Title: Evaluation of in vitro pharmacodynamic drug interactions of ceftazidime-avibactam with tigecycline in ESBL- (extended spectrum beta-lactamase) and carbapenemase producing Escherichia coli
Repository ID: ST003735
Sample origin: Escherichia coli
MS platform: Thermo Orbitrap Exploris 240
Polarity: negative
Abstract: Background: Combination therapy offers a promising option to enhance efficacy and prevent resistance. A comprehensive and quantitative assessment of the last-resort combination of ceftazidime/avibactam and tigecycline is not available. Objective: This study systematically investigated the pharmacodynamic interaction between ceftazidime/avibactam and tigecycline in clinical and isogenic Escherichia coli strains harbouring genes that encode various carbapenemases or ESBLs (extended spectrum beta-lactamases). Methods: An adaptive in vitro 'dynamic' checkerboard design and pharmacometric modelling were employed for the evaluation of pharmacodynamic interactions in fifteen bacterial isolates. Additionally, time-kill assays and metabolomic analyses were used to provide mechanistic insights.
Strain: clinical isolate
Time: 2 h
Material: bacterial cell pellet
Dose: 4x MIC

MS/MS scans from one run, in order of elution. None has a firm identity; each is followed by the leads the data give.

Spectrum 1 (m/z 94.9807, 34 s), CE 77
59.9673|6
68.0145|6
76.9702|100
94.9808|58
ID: Likely formula CH4O3S ([M-H]-, ion CH3O3S-). This scan alone may not settle the call. (p = 0.73).
Chance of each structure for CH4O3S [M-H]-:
- Methanesulfonic acid, CS(=O)(=O)O: 0.29
- C=S(=O)(O)O: 0.05
- hydroxymethanesulfinic acid, O=S(O)CO: 0.03
- something else: 0.63
Peak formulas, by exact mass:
- 76.9702: CHO2S- (loss of H2O)
- 94.9808: CH3O3S- precursor

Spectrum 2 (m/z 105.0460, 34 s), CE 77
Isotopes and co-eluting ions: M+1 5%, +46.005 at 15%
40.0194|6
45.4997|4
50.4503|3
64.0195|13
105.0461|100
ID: Ion formula C6H5N2-; adduct and structure open. (p = 0.98).
Peak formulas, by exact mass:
- 40.0194: C2H2N- (loss of C4H3N)
- 64.0195: C4H2N- (loss of C2H3N)
- 105.0461: C6H5N2- precursor

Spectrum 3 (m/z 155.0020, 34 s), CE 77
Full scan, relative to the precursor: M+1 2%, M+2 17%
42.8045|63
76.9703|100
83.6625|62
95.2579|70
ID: Best ion formula, uncertain: C3H7O5S-. This scan alone may not settle the call.

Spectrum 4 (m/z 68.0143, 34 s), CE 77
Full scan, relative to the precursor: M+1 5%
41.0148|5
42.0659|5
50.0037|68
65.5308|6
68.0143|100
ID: Likely formula C3H3NO ([M-H]-, ion C3H2NO-). (p = 0.90).
Chance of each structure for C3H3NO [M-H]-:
- 2-aminocycloprop-2-en-1-one, Nc1cc1=O: 0.14
- Propiolamide, C#CC(N)=O: 0.07
- 2-hydroxyprop-2-enenitrile, C=C(O)C#N: 0.04
- something else: 0.75
Peak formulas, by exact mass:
- 50.0037: C3N- (loss of H2O)
- 68.0143: C3H2NO- precursor

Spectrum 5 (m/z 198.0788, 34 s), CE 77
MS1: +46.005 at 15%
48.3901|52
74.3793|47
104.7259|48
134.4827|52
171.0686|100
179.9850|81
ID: Ion formula C10H8N5-; adduct and structure open. This scan alone may not settle the call. Some main peaks are unassigned, so the spectrum may be mixed.

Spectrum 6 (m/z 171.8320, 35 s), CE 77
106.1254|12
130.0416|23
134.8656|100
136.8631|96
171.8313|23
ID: Likely inorganic or metal-containing ion. This scan alone may not settle the call. (p = 0.78) The spectrum may be mixed.

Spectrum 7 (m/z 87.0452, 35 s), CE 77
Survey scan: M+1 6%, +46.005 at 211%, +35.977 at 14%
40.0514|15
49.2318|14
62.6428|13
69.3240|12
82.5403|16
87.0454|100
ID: Best ion formula, uncertain: C4H7O2-. This scan alone may not settle the call.

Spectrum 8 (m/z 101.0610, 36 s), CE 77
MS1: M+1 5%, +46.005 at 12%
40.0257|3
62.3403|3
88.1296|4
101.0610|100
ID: Ion formula C5H9O2-; adduct and structure open. This scan alone may not settle the call.

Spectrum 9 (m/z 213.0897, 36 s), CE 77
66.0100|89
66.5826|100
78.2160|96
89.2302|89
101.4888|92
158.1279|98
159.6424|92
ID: Best ion formula, uncertain: C10H9N6-. This scan alone may not settle the call. Some main peaks are unassigned, so the spectrum may be mixed.

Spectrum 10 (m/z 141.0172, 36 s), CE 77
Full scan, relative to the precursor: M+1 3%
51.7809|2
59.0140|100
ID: Best ion formula, uncertain: C4H6NaO4-. Another ion of the same compound would help confirm this. (p = 0.84).
Peak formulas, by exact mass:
- 59.0140: C2H3O2- (loss of C2H3NaO2)

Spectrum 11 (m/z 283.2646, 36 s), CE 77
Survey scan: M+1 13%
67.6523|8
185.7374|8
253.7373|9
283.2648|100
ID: Ion formula C18H35O2-; adduct and structure open. This scan alone may not settle the call.

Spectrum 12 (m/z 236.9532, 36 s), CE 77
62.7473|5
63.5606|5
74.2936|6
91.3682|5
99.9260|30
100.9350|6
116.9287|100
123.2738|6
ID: Likely inorganic or metal-containing ion. This scan alone may not settle the call. (p = 0.78)

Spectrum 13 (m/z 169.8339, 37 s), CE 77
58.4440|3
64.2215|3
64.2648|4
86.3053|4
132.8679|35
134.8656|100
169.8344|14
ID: Likely inorganic or metal-containing ion. This scan alone may not settle the call. (p = 0.78)

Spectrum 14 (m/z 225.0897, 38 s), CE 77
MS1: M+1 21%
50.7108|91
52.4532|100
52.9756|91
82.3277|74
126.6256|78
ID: Ion formula C11H9N6-; adduct and structure open. This scan alone may not settle the call. Some main peaks are unassigned, so the spectrum may be mixed.

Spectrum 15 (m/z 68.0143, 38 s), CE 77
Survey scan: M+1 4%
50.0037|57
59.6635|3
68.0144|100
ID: Likely formula C3H3NO ([M-H]-, ion C3H2NO-). This scan alone may not settle the call. (p = 0.85).
Peak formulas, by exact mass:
- 50.0037: C3N- (loss of H2O)
- 68.0144: C3H2NO- precursor

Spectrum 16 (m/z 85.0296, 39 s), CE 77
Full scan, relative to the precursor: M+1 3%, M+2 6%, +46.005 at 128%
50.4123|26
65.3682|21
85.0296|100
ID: Ion formula C4H5O2-; adduct and structure open. This scan alone may not settle the call.

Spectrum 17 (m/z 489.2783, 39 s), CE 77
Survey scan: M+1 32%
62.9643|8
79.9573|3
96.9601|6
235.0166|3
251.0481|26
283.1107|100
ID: Likely formula C28H43O5P ([M-H]-, ion C28H42O5P-). Class: Organic phosphoric acids and derivatives. (p = 0.85).
Peak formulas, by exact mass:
- 251.0481: C12H12O4P-
- 283.1107: C14H20O4P-

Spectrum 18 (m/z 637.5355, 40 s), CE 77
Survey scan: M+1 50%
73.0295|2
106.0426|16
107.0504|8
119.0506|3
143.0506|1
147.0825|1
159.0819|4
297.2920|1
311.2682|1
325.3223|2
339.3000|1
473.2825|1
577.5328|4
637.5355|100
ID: [M-H]- of C46H70O, probably 2-octaprenylphenol, CC(C)=CCCC(C)=CCCC(C)=CCCC(C)=CCCC(C)=CCCC(C)=CCCC(C)=CCCC(C)=CCc1ccccc1O. Class: Prenol lipids. (p = 0.70).
Chance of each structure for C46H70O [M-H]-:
- 2-octaprenylphenol, CC(C)=CCCC(C)=CCCC(C)=CCCC(C)=CCCC(C)=CCCC(C)=CCCC(C)=CCCC(C)=CCc1ccccc1O: 0.70
- something else: 0.30
Peak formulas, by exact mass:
- 106.0426: C7H6O-•
- 107.0504: C7H7O- (piece *Cc1ccccc1O)
- 119.0506: C8H7O-
- 143.0506: C10H7O-
- 147.0825: C10H11O- (piece *C(C)=CCc1ccccc1O)
- 159.0819: C11H11O- (piece *CC(C)=CCc1ccccc1O)
- 637.5355: C46H69O- precursor

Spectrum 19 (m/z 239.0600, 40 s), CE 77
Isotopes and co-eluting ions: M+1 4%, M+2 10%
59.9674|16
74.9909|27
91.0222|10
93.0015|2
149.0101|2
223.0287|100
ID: Tentative formulas, best first: C8H15O6S- (94% of fragment height). The first would be C8H16O6S as [M-H]-. If C8H15O6S-: fragments: 223.0287 C7H11O6S-, 91.0222 C3H7OS-, 74.9909 C2H3OS-. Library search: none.

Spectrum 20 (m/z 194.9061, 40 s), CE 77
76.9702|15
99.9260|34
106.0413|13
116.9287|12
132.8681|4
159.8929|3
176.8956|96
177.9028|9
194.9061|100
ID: Likely inorganic or metal-containing ion. (p = 0.80)

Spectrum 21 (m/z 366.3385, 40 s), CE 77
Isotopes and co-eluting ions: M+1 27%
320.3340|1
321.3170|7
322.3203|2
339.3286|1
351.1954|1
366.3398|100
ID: Ion formula C23H44NO2-; adduct and structure open. This scan alone may not settle the call. (p = 0.92).
Peak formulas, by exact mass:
- 321.3170: C22H41O- (loss of CH3NO)
- 339.3286: C22H43O2- (loss of HCN)
- 366.3398: C23H44NO2- precursor

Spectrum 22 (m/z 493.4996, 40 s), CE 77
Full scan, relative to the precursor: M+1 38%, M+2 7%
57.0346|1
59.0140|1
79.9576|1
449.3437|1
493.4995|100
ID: Best ion formula, uncertain: C33H65O2-. This scan alone may not settle the call.

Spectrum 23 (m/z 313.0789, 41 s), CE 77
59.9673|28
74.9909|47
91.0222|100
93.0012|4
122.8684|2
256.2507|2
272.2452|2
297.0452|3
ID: Tentative formulas, best first: C11H21O6S2- (80% of fragment height). The first would be C11H22O6S2 as [M-H]-. If C11H21O6S2-: fragment formulas: 93.0012 C2H5O2S-, 91.0222 C3H7OS-, 74.9909 C2H3OS-. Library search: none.

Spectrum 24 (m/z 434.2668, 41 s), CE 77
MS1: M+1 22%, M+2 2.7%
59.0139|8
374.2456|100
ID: Likely formula C21H33N3O3 ([M+CH3COO]-, ion C23H36N3O5-). Class: Benzene and substituted derivatives. (p = 0.78).
Chance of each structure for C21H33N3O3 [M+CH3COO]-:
- CC(C)(C)C(=O)Nc1cc(NC(=O)C(C)(C)C)cc(NC(=O)C(C)(C)C)c1: 0.49
- N-[3,5-bis(3-methylbutanoylamino)phenyl]-3-methylbutanamide, CC(C)CC(=O)Nc1cc(NC(=O)CC(C)C)cc(NC(=O)CC(C)C)c1: 0.04
- something else: 0.47
Peak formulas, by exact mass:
- 59.0139: C2H3O2-
- 374.2456: C21H32N3O3- (loss of C2H4O2)

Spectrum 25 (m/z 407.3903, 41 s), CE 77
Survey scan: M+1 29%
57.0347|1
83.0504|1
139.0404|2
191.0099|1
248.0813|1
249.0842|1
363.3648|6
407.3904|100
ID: Ion formula C27H51O2-; adduct and structure open. This scan alone may not settle the call. (p = 0.95).
Peak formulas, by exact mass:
- 57.0347: C3H5O-
- 83.0504: C5H7O-
- 363.3648: C25H47O- (loss of C2H4O)
- 407.3904: C27H51O2- precursor
